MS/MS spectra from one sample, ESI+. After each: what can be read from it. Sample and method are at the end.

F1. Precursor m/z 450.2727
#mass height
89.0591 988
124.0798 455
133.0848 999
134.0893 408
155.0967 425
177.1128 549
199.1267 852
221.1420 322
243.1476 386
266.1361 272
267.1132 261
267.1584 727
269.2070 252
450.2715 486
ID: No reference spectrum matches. Formula: undetermined. Fragments with one fitting formula: 89.0591 C4H9O2+. Commonly read as 89.0591 (polyethylene glycol unit), though other structures fit. Retention 219 s.

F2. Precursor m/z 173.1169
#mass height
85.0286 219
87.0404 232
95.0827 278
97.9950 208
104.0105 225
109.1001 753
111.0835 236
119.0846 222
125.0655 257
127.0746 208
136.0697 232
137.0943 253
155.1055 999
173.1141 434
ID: Ion C9H17O3+, likely [M+H]+ of C9H16O3; structure open. Retention 221 s.

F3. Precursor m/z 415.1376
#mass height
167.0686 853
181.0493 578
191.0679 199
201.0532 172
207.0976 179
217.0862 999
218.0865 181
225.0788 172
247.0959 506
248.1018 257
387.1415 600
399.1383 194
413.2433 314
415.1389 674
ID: Ion formula probably C22H23O8+. This scan alone may not settle the call. Retention 222 s.

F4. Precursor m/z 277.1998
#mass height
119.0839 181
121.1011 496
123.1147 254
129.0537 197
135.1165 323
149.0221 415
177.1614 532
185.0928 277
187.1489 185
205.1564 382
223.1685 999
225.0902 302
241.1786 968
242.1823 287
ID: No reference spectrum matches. Formula: undetermined. Mass differences fit 2 H2O to 241.1786, 3 H2O to 223.1685. Fragments with one fitting formula: 135.1165 C10H15+, 121.1011 C9H13+. Retention 225 s.

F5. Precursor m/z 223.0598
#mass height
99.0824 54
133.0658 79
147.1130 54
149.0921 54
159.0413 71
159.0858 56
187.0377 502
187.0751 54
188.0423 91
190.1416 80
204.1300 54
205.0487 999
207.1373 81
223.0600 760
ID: Ion C11H11O5+, likely [M+H]+ of C11H10O5; structure open. Estimated probability 0.82. Retention 233 s.
Peak formulas, by exact mass: 133.0658 C9H9O+ loss of C2H2O4 | 205.0487 C11H9O4+ loss of H2O | 223.0600 precursor

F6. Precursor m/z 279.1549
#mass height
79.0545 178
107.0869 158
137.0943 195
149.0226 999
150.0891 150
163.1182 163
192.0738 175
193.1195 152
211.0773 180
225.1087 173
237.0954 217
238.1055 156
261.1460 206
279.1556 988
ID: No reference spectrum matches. Formula: undetermined. Fragments with one fitting formula: 79.0545 C6H7+. Retention 238 s.

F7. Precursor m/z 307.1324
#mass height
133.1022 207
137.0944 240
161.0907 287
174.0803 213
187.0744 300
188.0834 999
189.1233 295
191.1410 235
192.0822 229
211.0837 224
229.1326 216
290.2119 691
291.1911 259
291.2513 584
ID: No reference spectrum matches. Formula: undetermined. Fragments with one fitting formula: 133.1022 C10H13+. Retention 242 s.

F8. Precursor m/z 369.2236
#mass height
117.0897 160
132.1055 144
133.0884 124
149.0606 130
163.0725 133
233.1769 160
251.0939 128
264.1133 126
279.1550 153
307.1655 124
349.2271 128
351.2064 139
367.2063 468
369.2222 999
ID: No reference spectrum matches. Formula: undetermined. Retention 242 s.

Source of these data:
Listed for the study as a whole: Homo sapiens, environmental samples
Mass spectrometer: maXis
Preparation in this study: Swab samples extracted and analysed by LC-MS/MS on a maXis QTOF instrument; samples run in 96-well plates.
Material: house wall surface
Data set: Amazon skin and environmental samples
Tags: Amazon, skin, environment
